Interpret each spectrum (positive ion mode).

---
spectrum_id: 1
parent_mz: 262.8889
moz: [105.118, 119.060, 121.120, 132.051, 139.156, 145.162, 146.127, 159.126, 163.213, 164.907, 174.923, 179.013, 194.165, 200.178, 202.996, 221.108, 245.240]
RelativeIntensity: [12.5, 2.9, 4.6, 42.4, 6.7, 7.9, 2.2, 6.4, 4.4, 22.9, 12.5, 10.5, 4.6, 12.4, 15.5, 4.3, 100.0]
Likely inorganic or metal-containing ion. This scan alone may not settle the call. RT 1.4 min.

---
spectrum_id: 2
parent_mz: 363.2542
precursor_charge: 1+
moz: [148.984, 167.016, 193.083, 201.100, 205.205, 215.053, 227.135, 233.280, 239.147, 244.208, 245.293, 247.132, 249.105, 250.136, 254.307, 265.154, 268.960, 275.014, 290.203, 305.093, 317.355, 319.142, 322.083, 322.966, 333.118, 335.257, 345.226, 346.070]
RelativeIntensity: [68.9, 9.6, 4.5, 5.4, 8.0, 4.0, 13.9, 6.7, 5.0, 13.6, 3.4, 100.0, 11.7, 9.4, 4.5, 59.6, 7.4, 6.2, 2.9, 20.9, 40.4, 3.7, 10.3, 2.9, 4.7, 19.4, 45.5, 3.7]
Best ion formula, uncertain: C22H35O4+. This scan alone may not settle the call. Much of the strong signal is not assigned to this ion. RT 1.4 min.

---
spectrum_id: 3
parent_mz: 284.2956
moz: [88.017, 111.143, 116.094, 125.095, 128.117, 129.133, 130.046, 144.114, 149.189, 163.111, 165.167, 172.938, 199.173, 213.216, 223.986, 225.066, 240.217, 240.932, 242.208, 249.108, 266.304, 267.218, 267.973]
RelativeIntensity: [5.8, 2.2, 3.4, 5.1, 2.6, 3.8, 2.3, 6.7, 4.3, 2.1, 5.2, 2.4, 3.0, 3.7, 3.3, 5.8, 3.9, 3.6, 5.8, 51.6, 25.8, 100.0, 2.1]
Best ion formula, uncertain: C18H38NO+. Much of the strong signal is not assigned to this ion. RT 1.5 min.

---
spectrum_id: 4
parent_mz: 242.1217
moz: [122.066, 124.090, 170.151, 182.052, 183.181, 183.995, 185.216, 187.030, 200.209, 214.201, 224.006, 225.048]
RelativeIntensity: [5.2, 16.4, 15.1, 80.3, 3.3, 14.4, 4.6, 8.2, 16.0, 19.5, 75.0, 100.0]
Best ion formula, uncertain: C12H20NO2S+. This scan alone may not settle the call. Much of the strong signal is not assigned to this ion. RT 1.5 min.

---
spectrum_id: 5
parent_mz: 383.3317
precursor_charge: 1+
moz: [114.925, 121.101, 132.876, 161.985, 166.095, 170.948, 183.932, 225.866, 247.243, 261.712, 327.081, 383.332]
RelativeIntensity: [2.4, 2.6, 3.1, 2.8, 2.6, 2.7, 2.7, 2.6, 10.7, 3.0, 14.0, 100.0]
Best ion formula, uncertain: C27H43O+. RT 1.6 min.

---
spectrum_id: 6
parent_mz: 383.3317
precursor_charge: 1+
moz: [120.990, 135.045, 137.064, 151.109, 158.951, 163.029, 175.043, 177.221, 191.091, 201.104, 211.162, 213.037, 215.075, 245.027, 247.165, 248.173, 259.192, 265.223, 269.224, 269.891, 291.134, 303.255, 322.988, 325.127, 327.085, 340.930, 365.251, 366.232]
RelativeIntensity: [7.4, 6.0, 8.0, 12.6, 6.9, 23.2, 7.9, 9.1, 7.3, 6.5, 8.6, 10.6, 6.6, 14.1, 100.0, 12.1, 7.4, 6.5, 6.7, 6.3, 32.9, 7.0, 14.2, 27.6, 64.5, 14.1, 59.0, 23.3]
Best ion formula, uncertain: C27H43O+. This scan alone may not settle the call. Much of the strong signal is not assigned to this ion. RT 1.6 min.

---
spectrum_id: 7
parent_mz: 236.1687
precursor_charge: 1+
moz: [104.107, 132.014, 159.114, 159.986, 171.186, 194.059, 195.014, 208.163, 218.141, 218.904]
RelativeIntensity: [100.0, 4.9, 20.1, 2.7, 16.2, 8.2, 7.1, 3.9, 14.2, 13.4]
Fragments with one fitting formula: 104.107 C5H14NO+. Commonly read as 104.107 (choline), though other structures fit. RT 1.6 min.

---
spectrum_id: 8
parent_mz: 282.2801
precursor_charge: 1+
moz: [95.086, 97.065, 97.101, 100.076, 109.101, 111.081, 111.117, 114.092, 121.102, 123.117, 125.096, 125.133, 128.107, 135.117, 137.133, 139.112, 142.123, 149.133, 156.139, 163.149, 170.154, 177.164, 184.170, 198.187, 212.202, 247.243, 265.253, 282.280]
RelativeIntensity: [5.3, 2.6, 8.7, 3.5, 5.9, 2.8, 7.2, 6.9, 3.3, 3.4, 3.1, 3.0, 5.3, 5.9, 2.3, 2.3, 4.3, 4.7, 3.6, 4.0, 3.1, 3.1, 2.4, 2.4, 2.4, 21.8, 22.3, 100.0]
Precursor loses NH3 to 265.253, H2O + NH3 to 247.243. Tentatively the lipid FA 18:1 amide (C18H35NO, [M+H]+). RT 1.6 min.

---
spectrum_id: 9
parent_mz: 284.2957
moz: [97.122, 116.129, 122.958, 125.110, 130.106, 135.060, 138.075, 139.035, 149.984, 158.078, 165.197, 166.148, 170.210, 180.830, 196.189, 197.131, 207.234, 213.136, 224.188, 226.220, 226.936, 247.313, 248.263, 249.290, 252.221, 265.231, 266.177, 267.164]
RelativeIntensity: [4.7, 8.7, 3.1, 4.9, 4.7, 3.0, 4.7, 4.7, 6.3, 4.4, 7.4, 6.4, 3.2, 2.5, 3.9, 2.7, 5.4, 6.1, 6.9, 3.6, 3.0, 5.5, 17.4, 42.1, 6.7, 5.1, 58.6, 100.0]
Best ion formula, uncertain: C18H38NO+. Much of the strong signal is not assigned to this ion. RT 1.6 min.

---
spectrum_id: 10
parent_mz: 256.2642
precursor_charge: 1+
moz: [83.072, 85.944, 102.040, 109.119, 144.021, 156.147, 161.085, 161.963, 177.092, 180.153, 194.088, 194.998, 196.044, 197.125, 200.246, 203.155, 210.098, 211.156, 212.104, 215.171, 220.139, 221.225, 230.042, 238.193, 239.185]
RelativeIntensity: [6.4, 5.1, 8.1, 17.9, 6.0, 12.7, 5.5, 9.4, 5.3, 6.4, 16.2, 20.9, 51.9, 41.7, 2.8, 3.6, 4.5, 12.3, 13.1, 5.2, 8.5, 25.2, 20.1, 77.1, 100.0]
Best ion formula, uncertain: C16H34NO+. Much of the strong signal is not assigned to this ion. RT 1.7 min.

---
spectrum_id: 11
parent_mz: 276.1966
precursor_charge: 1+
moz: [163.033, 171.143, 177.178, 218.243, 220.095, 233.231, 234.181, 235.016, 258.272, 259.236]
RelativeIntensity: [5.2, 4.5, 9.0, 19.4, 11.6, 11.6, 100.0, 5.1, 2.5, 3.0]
Best ion formula, uncertain: C17H26NO2+. Much of the strong signal is not assigned to this ion. RT 1.7 min.

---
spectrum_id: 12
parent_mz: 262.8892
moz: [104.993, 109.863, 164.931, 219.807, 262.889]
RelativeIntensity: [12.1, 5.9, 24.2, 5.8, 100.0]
Likely inorganic or metal-containing ion. RT 1.7 min.

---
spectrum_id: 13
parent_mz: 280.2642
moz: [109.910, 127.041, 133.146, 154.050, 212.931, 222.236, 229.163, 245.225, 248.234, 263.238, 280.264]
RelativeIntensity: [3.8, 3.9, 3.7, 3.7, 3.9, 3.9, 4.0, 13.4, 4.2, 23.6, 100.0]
Precursor loses NH3 to 263.238. Ion formula C18H34NO+; adduct and structure open. RT 1.8 min.

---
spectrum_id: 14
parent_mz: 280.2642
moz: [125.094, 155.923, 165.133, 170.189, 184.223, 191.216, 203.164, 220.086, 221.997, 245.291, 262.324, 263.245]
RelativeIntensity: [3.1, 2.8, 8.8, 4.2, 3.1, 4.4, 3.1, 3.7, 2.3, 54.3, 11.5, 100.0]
Ion formula C18H34NO+; adduct and structure open. This scan alone may not settle the call. Much of the strong signal is not assigned to this ion. RT 1.8 min.

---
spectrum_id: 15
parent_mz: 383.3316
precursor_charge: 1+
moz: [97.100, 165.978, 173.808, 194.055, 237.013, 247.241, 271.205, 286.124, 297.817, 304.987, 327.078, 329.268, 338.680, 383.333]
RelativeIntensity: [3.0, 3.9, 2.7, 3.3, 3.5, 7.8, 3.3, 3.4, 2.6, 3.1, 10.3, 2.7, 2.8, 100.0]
Best ion formula, uncertain: C27H43O+. This scan alone may not settle the call. RT 1.8 min.

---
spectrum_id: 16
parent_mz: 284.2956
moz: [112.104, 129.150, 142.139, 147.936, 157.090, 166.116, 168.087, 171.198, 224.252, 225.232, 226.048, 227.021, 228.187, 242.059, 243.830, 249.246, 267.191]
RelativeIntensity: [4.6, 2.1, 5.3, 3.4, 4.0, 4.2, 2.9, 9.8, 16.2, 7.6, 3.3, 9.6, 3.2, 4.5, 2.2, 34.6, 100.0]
Best ion formula, uncertain: C18H38NO+. Much of the strong signal is not assigned to this ion. RT 1.8 min.

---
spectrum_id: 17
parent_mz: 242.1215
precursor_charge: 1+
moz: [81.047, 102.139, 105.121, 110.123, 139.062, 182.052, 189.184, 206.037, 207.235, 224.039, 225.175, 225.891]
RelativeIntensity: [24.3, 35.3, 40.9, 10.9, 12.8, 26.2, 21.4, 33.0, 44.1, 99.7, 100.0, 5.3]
Best ion formula, uncertain: C12H20NO2S+. This scan alone may not settle the call. Much of the strong signal is not assigned to this ion. RT 1.9 min.

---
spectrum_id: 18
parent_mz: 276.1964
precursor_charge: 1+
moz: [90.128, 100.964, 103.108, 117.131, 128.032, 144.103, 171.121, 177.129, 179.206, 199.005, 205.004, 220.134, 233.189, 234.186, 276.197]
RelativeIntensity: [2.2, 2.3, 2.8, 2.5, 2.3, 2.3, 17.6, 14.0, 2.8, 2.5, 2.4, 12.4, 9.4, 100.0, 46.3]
Precursor loses C2H2O to 234.186, C4H8 to 220.134. Best ion formula, uncertain: C17H26NO2+. This scan alone may not settle the call. RT 1.9 min.

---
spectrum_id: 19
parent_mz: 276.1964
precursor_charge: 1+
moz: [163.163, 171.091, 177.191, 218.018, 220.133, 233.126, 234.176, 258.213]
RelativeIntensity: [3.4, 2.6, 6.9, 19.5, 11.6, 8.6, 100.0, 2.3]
Precursor loses C4H8 to 220.133. Best ion formula, uncertain: C17H26NO2+. This scan alone may not settle the call. Much of the strong signal is not assigned to this ion. RT 1.9 min.

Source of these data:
Species: Homo sapiens
Instrument: LTQ Orbitrap Velos
Study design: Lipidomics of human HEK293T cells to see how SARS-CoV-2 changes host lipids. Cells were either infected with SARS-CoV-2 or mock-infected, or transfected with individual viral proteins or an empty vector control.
Strain: HEK293T-ACE2
Material: cells
Treatment: SARS-CoV-2 infection (USA-WA1/2020)
Data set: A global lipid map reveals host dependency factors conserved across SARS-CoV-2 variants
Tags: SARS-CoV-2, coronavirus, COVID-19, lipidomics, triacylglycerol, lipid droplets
